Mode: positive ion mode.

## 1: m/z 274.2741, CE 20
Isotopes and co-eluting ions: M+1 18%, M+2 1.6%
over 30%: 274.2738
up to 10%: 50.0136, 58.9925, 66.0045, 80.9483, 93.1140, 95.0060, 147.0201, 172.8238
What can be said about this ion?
Ion formula probably C16H36NO2+. RT = 15.4 min

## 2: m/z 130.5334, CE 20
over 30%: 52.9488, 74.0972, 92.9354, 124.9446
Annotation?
Likely inorganic or metal-containing ion. Estimated probability 0.65. RT = 15.3 min

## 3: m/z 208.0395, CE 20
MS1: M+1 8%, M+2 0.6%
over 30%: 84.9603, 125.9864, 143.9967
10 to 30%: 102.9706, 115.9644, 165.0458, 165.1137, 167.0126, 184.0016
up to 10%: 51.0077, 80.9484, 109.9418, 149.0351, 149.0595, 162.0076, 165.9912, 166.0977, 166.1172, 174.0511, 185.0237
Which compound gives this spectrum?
Reads as calcium adduct ion (CaC7H10N3O2+). This scan alone may not settle the call. Estimated probability 0.79. RT = 15.3 min

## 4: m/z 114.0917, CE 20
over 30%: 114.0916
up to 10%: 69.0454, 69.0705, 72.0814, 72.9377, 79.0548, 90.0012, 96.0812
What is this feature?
[M+H]+ of C6H11NO; best candidate, uncertain: Caprolactam, OC1=NCCCCC1. Estimated probability 0.51. The spectrum may be mixed. RT = 15.4 min.
Possible structures (probability): 0.51 Caprolactam, OC1=NCCCCC1 as [M+H]+; 0.06 Aminocaproic acid, NCCCCCC(=O)O as [M+H-H2O]+; 0.43 none of these
Fragment ions: 69.0705: C5H9+ loss of CH3NO; 72.0814: C4H10N+ loss of C2H2O; 79.0548: C6H7+ loss of H2O + NH3; 96.0812: C6H10N+ loss of H2O; 114.0916: C6H12NO+ precursor

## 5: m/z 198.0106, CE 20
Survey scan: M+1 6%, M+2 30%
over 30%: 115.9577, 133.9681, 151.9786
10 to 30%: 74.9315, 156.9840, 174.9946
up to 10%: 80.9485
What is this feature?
Likely inorganic or metal-containing ion. Estimated probability 0.80. RT = 15.4 min

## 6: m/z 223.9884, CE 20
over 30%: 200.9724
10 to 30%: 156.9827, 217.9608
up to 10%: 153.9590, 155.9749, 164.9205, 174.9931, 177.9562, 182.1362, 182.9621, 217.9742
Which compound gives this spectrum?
Likely inorganic or metal-containing ion. Estimated probability 0.80. RT = 15.3 min

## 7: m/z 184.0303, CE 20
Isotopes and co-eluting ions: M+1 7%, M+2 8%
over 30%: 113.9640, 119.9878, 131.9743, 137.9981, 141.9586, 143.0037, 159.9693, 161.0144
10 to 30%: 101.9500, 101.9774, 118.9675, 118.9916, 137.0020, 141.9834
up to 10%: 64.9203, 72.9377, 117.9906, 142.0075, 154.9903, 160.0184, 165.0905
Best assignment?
Likely inorganic or metal-containing ion. Estimated probability 0.80. RT = 15.4 min

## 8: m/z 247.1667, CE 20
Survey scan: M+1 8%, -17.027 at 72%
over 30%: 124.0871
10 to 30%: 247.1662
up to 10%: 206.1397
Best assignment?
Ion formula probably C12H19N6+. Estimated probability 0.51. RT = 15.3 min.
Fragment ions: 124.0871: C6H10N3+; 206.1397: C10H16N5+ loss of C2H3N; 247.1662: C12H19N6+ precursor

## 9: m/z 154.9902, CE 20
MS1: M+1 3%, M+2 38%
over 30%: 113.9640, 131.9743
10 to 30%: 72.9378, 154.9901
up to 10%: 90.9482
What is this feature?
Likely inorganic or metal-containing ion. Estimated probability 0.80. RT = 15.4 min

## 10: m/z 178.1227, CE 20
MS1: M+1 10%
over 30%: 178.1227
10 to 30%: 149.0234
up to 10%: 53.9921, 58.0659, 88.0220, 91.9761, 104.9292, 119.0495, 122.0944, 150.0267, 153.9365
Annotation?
Ion formula probably C11H16NO+. RT = 15.3 min

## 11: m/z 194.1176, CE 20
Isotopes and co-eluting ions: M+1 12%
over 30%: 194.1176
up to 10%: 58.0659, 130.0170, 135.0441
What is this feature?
Ion C11H16NO2+, likely [M+H]+ of C11H15NO2; structure open. Estimated probability 0.76. RT = 15.4 min.
Possible structures for C11H15NO2 [M+H]+ (probability): 0.28 1,3-Benzodioxolylbutanamine, CCC(N)Cc1ccc2c(c1)OCO2; 0.06 3-[[ethyl(methyl)amino]methyl]benzoic acid, CCN(C)Cc1cccc(C(=O)O)c1; 0.66 none of these
Fragment ions: 58.0659: C3H8N+; 135.0441: C8H7O2+ loss of C3H9N; 194.1176: C11H16NO2+ precursor

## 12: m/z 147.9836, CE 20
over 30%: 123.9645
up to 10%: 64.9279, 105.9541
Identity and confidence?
Likely inorganic or metal-containing ion. Estimated probability 0.80. RT = 15.4 min

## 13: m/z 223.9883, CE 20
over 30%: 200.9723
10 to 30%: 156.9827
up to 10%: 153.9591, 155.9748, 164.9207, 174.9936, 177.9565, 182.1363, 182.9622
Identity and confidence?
Likely inorganic or metal-containing ion. Estimated probability 0.80. RT = 15.5 min

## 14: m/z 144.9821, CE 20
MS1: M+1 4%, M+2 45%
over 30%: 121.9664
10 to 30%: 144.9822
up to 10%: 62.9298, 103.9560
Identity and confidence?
Likely inorganic or metal-containing ion. Estimated probability 0.80. RT = 15.3 min

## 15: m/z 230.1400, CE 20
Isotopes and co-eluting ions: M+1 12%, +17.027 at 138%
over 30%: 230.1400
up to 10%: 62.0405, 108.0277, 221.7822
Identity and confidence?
The ion is C12H16N5+. This scan alone may not settle the call. RT = 15.5 min

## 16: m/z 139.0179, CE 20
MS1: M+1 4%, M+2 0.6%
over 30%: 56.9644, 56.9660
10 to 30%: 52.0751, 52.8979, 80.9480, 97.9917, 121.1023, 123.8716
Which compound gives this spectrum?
Likely inorganic or metal-containing ion. Estimated probability 0.65. RT = 15.3 min

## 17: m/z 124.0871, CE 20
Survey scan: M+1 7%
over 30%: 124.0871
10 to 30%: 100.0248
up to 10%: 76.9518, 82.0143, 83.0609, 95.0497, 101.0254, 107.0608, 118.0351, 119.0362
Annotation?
The ion is C6H10N3+. RT = 15.4 min

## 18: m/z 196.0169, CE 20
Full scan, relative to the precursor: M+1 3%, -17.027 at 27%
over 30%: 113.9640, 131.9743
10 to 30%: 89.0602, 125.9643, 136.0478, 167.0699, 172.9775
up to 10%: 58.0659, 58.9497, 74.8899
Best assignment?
Likely inorganic or metal-containing ion. Estimated probability 0.80. RT = 15.4 min

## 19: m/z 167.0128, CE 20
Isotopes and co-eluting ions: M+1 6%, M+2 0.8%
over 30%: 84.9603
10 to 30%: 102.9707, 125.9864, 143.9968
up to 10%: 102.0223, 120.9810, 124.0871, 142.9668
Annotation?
Likely inorganic or metal-containing ion. Estimated probability 0.80. RT = 15.4 min

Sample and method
Mass spectrometer: Thermo Q Exactive HF hybrid Orbitrap
Sample: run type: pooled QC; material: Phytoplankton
Data set: Kīlauea lava fuels phytoplankton bloom in the North Pacific Ocean - study of particulate metabolites
Accession: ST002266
